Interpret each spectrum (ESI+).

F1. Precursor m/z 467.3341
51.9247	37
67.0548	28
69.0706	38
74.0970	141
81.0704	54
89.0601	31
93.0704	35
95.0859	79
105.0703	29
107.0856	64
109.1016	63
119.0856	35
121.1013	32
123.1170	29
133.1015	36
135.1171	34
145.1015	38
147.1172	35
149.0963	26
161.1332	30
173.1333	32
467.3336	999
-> By mass alone: 149.0963 C10H13O+, 119.0856 C9H11+, 109.1016 C8H13+, 107.0856 C8H11+, 105.0703 C8H9+, 95.0859 C7H11+, 93.0704 C7H9+, 89.0601 C4H9O2+, 81.0704 C6H9+, 67.0548 C5H7+. Often a marker: 89.0601 (polyethylene glycol unit); isomers are possible. No formula scored well. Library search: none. RT 7.9 min.

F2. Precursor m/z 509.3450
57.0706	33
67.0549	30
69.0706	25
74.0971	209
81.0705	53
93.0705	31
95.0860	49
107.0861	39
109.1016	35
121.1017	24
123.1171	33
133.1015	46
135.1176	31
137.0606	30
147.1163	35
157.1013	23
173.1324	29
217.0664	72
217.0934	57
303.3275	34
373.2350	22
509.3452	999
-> By mass alone: 173.1324 C13H17+, 157.1013 C12H13+, 109.1016 C8H13+, 107.0861 C8H11+, 95.0860 C7H11+. No formula scored well. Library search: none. RT 7.9 min.

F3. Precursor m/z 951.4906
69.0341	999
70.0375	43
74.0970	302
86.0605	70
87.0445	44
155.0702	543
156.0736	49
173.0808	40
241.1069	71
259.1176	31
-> By mass alone: 155.0702 C8H11O3+, 86.0605 C4H8NO+. No formula scored well. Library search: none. RT 7.9 min.

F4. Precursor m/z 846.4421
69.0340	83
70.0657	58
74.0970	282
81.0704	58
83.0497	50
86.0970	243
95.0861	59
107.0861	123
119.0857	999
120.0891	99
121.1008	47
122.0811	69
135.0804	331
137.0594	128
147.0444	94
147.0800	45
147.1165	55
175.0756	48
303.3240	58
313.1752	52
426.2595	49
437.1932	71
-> By mass alone: 135.0804 C9H11O+, 122.0811 C4H12NO3+, 119.0857 C9H11+, 107.0861 C8H11+, 95.0861 C7H11+, 86.0970 C5H12N+, 81.0704 C6H9+, 69.0340 C4H5O+. Often a marker: 86.0970 (leucine or isoleucine immonium); isomers are possible. No formula scored well. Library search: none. RT 7.9 min.

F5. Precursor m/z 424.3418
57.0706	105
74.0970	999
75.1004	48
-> Ion formula probably C25H46NO4+. Estimated probability 0.87. RT 7.9 min.
Peak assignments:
  57.0706 C4H9+
  74.0970 C4H12N+

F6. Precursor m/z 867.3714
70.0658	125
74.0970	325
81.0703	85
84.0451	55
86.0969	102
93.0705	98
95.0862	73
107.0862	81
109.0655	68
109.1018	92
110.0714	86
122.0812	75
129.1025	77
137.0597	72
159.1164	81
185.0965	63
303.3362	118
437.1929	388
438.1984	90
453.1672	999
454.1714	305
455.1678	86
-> By mass alone: 137.0597 C8H9O2+, 129.1025 C6H13N2O+, 122.0812 C4H12NO3+, 110.0714 C5H8N3+, 109.1018 C8H13+, 93.0705 C7H9+, 86.0969 C5H12N+, 81.0703 C6H9+, 74.0970 C4H12N+. No formula scored well. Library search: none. RT 7.9 min.

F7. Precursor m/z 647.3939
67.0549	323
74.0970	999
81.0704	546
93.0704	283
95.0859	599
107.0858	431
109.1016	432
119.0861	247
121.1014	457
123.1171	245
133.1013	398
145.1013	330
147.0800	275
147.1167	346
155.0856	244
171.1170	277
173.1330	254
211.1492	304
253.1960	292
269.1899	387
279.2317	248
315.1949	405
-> By mass alone: 173.1330 C13H17+, 171.1170 C13H15+, 155.0856 C12H11+, 119.0861 C9H11+, 109.1016 C8H13+, 107.0858 C8H11+, 95.0859 C7H11+, 93.0704 C7H9+, 81.0704 C6H9+. No formula scored well. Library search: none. RT 7.9 min.

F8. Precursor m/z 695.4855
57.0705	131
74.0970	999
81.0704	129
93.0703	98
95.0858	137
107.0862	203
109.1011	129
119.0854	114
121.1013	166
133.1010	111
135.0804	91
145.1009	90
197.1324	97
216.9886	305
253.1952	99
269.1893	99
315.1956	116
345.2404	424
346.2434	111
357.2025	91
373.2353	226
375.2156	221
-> By mass alone: 135.0804 C9H11O+, 119.0854 C9H11+, 109.1011 C8H13+, 95.0858 C7H11+, 93.0703 C7H9+, 81.0704 C6H9+. No formula scored well. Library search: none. RT 8.0 min.

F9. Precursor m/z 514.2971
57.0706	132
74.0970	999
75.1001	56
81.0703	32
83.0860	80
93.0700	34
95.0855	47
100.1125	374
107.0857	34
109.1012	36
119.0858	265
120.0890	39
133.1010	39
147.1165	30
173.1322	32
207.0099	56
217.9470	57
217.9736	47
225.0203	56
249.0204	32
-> By mass alone: 119.0858 C9H11+, 100.1125 C6H14N+, 83.0860 C6H11+. No formula scored well. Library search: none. RT 7.9 min.

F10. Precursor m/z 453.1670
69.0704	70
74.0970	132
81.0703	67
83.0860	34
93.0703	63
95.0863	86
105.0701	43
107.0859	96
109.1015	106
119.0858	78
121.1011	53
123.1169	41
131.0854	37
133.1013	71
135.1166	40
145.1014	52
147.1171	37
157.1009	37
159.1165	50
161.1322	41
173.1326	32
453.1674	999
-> By mass alone: 173.1326 C13H17+, 161.1322 C12H17+, 157.1009 C12H13+, 131.0854 C10H11+, 119.0858 C9H11+, 109.1015 C8H13+, 107.0859 C8H11+, 105.0701 C8H9+, 93.0703 C7H9+, 83.0860 C6H11+, 81.0703 C6H9+, 69.0704 C5H9+. No formula scored well. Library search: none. RT 7.8 min.

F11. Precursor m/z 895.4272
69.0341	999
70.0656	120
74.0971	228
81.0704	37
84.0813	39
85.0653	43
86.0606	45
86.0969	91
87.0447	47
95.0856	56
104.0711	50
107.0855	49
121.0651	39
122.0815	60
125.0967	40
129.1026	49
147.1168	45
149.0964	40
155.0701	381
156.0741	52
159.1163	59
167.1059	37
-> By mass alone: 155.0701 C8H11O3+, 122.0815 C4H12NO3+, 95.0856 C7H11+, 86.0969 C5H12N+, 70.0656 C4H8N+. No formula scored well. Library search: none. RT 7.9 min.

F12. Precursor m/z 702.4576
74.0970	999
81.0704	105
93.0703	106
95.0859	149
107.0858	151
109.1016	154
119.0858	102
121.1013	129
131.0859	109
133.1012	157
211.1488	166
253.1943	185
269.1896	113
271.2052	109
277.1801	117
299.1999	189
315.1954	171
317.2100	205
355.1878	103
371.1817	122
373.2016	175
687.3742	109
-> Ion formula probably C40H64NO9+. Estimated probability 0.56. RT 7.9 min.
Peak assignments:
  81.0704 C6H9+
  93.0703 C7H9+
  95.0859 C7H11+
  107.0858 C8H11+
  109.1016 C8H13+
  119.0858 C9H11+
  131.0859 C10H11+
  211.1488 C16H19+
  269.1896 C19H25O+
  271.2052 C19H27O+
  277.1801 C17H25O3+
  299.1999 C20H27O2+
  315.1954 C20H27O3+
  373.2016 C22H29O5+

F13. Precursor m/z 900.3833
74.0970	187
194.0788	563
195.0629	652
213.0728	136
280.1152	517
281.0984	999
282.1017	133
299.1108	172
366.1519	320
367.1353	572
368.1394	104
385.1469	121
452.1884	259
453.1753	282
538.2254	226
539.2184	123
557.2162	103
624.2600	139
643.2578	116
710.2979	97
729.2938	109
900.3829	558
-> No formula scored well. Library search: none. RT 7.9 min.

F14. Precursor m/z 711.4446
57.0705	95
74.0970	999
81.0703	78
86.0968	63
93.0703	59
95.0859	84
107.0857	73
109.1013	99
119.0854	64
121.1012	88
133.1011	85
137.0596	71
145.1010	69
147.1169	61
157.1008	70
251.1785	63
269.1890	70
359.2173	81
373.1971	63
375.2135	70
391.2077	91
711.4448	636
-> By mass alone: 119.0854 C9H11+, 109.1013 C8H13+, 107.0857 C8H11+, 95.0859 C7H11+, 93.0703 C7H9+, 86.0968 C5H12N+, 81.0703 C6H9+. No formula scored well. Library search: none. RT 8.0 min.

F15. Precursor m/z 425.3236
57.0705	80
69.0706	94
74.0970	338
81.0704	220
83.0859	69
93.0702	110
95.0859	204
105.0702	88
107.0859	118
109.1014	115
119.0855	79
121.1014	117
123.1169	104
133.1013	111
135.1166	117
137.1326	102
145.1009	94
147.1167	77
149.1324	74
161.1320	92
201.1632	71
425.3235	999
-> By mass alone: 149.1324 C11H17+, 137.1326 C10H17+, 119.0855 C9H11+, 109.1014 C8H13+, 107.0859 C8H11+, 105.0702 C8H9+, 95.0859 C7H11+, 93.0702 C7H9+, 83.0859 C6H11+, 81.0704 C6H9+, 74.0970 C4H12N+. No formula scored well. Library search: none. RT 7.9 min.

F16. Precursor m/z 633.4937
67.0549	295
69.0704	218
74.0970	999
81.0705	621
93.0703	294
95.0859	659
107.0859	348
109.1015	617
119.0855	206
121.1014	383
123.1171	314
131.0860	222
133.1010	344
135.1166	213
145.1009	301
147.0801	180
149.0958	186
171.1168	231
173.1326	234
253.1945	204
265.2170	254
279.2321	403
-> By mass alone: 173.1326 C13H17+, 171.1168 C13H15+, 149.0958 C10H13O+, 131.0860 C10H11+, 119.0855 C9H11+, 109.1015 C8H13+, 107.0859 C8H11+, 95.0859 C7H11+, 93.0703 C7H9+, 69.0704 C5H9+. No formula scored well. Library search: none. RT 8.0 min.

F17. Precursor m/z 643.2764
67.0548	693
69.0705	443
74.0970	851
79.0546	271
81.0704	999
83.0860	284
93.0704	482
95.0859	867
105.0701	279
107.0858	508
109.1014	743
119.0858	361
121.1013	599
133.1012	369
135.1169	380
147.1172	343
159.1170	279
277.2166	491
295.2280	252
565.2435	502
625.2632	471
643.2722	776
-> By mass alone: 119.0858 C9H11+, 109.1014 C8H13+, 107.0858 C8H11+, 105.0701 C8H9+, 95.0859 C7H11+, 93.0704 C7H9+, 83.0860 C6H11+, 81.0704 C6H9+, 79.0546 C6H7+. No formula scored well. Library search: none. RT 7.9 min.

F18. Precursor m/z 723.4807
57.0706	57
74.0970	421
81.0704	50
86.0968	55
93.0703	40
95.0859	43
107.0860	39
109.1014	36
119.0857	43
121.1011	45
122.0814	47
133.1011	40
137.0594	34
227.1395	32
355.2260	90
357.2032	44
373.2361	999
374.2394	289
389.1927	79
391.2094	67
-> By mass alone: 86.0968 C5H12N+, 81.0704 C6H9+. No formula scored well. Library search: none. RT 8.0 min.

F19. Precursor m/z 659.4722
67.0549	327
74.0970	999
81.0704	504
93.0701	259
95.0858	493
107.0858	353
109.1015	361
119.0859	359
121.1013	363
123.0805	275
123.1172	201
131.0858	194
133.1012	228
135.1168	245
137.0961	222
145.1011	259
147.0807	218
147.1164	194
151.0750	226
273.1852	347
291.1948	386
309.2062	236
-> By mass alone: 137.0961 C9H13O+, 131.0858 C10H11+, 123.0805 C8H11O+, 119.0859 C9H11+, 109.1015 C8H13+, 107.0858 C8H11+, 95.0858 C7H11+, 93.0701 C7H9+, 81.0704 C6H9+, 74.0970 C4H12N+. No formula scored well. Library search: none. RT 7.9 min.

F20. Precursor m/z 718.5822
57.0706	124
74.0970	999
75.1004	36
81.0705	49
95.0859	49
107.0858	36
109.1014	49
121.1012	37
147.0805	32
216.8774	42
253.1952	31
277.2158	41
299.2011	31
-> Formula candidates: C40H80NO9+, score 0.72. Top candidate: [M+H]+ of C40H79NO9. Assuming C40H80NO9+: assigned ions: 277.2158 C18H29O2+, 109.1014 C8H13+, 95.0859 C7H11+, 81.0705 C6H9+, 74.0970 C4H12N+, 57.0706 C4H9+. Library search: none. RT 7.9 min.

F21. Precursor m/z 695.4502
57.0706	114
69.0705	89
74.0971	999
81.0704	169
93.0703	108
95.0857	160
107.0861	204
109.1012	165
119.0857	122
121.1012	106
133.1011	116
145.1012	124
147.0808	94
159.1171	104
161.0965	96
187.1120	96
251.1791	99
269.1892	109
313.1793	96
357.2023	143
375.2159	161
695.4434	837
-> By mass alone: 119.0857 C9H11+, 109.1012 C8H13+, 107.0861 C8H11+, 95.0857 C7H11+, 93.0703 C7H9+, 81.0704 C6H9+. No formula scored well. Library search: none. RT 8.0 min.

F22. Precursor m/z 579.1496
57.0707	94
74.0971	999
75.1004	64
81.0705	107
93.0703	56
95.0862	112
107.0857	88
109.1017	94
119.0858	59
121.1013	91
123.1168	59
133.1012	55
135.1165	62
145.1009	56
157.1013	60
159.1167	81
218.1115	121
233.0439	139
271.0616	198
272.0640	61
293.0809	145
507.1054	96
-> By mass alone: 157.1013 C12H13+, 119.0858 C9H11+, 109.1017 C8H13+, 107.0857 C8H11+, 93.0703 C7H9+. No formula scored well. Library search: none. RT 8.0 min.

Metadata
Source given for the study: environmental samples
Acquired on: Q Exactive HF
Preparation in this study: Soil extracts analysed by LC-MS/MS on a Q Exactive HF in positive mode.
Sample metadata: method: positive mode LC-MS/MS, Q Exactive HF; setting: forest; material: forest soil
Study: Tuebingen Forest Soil Meta-Metabolome
